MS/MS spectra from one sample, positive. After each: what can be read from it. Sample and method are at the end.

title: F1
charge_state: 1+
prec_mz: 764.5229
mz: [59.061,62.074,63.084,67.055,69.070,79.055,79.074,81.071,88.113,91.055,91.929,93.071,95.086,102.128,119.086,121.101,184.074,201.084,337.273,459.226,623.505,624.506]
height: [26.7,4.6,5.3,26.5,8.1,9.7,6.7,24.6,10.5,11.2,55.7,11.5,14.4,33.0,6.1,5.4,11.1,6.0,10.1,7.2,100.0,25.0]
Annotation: The ion is C43H75NO8P+. RT = 11.6 min

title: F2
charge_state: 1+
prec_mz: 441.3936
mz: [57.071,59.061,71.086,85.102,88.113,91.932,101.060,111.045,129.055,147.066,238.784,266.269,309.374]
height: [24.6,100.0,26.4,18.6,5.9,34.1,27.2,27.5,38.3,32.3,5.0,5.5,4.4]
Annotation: Likely formula C27H52O4 ([M+H]+, ion C27H53O4+). Class: Fatty Acyls. RT = 11.8 min.
Ranked candidates for C27H52O4 [M+H]+: CCCCCCCCCCCCCOC(=O)CCCCC(=O)OCCCCCCCC (in silico), p=0.14; none of these, p=0.86
Annotated peaks: 147.066 = C6H11O4+; 129.055 = C6H9O3+; 111.045 = C6H7O2+; 101.060 = C5H9O2+; 85.102 = C6H13+; 71.086 = C5H11+; 57.071 = C4H9+

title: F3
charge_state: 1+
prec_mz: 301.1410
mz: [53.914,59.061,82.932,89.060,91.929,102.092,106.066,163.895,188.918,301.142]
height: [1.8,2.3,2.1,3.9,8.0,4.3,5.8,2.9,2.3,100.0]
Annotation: Small ions: 106.066 C7H8N+, 89.060 C4H9O2+, 59.061 C2H7N2+. No formula scored well. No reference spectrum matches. RT = 11.8 min

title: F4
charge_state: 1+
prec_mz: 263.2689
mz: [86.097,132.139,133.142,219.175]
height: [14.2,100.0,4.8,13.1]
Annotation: Tentative composition C14H35N2O2+. RT = 11.7 min.
Annotated peaks: 132.139 = C7H18NO+ (loss of C7H17NO); 86.097 = C5H12N+ (loss of C9H23NO2)

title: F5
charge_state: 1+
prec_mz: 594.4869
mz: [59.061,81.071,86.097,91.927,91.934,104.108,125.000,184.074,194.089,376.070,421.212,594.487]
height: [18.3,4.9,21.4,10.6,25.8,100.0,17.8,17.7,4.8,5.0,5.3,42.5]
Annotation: Likely formula C32H68NO6P ([M+H]+, ion C32H69NO6P+). Class: Glycerophospholipids. RT = 11.7 min.
Annotated peaks: 594.487 = C32H69NO6P+ (precursor); 125.000 = C2H6O4P+; 104.108 = C5H14NO+; 86.097 = C5H12N+; 81.071 = C6H9+

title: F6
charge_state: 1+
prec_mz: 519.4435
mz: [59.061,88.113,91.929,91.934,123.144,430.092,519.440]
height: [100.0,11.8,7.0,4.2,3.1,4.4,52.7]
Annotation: Tentative composition C31H60NaO4+. This ion alone may not settle the call. Some main peaks are unassigned, so the spectrum may be mixed. RT = 11.7 min

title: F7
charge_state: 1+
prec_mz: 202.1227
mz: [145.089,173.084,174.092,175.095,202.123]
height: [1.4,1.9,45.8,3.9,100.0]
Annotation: [M+H]+ of C13H15NO; best candidate, uncertain: 6-ethoxy-2,4-dimethylquinoline, CCOc1ccc2nc(C)cc(C)c2c1. Class: Quinolines and derivatives. RT = 11.8 min.
Ranked candidates for C13H15NO [M+H]+: 6-ethoxy-2,4-dimethylquinoline, CCOc1ccc2nc(C)cc(C)c2c1, p=0.67; none of these, p=0.33
Annotated peaks: 202.123 = C13H16NO+ (precursor); 174.092 = C11H12NO+ (loss of C2H4)

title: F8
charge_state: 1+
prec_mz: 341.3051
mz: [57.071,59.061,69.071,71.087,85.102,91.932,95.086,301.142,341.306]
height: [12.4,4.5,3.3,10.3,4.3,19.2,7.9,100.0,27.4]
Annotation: The ion is C21H41O3+. Some main peaks are unassigned, so the spectrum may be mixed. RT = 11.7 min

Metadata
Organism or sample type: Homo sapiens
Mass spectrometer: Q-Exactive
Preparation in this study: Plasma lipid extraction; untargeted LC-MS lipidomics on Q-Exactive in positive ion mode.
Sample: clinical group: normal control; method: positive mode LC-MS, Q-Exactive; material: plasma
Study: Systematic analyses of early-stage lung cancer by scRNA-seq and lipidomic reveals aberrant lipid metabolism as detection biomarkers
